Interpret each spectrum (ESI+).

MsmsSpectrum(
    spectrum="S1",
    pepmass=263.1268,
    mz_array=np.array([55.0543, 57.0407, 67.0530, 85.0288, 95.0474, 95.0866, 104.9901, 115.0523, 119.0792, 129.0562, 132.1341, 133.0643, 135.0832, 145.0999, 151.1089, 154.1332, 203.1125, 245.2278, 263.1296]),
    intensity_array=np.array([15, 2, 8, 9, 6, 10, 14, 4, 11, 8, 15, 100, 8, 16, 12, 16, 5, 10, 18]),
    ion=["C4H7+", "", "C5H7+", "C4H5O2+", "", "C7H11+", "", "", "", "", "", "C9H9O+", "", "C11H13+", "", "", "", "", "precursor"]
)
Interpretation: Ion formula probably C15H19O4+. Confidence 0.87. Observed at 0.9 min.
Possible structures for C15H18O4 [M+H]+ (probability): [4-(1-propanoyloxyprop-2-enyl)phenyl] propanoate, C=CC(OC(=O)CC)c1ccc(OC(=O)CC)cc1: 0.11; [(1S)-1-(4-acetyloxyphenyl)prop-2-enyl] 2-methylpropanoate, C=CC(OC(=O)C(C)C)c1ccc(OC(C)=O)cc1: 0.06; other: 0.83

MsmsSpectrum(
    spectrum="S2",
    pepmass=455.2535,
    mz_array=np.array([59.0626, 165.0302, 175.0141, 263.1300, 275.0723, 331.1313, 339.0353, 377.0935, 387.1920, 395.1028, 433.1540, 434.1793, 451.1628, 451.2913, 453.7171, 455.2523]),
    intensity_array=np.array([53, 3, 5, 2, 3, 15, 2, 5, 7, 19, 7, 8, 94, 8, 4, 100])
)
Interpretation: Ion formula probably C26H35N2O5+. This ion alone may not settle the call. Observed at 0.9 min.

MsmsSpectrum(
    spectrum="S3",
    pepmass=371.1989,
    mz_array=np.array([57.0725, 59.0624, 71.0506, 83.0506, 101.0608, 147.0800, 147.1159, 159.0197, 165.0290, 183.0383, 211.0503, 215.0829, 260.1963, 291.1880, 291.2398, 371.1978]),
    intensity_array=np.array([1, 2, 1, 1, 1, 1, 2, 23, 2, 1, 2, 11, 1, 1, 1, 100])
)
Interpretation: Reads as metal adduct ion. Confidence 0.51. Observed at 1.3 min.

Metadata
Method: QTOF positive mode
Run type: pooled QC
Dataset: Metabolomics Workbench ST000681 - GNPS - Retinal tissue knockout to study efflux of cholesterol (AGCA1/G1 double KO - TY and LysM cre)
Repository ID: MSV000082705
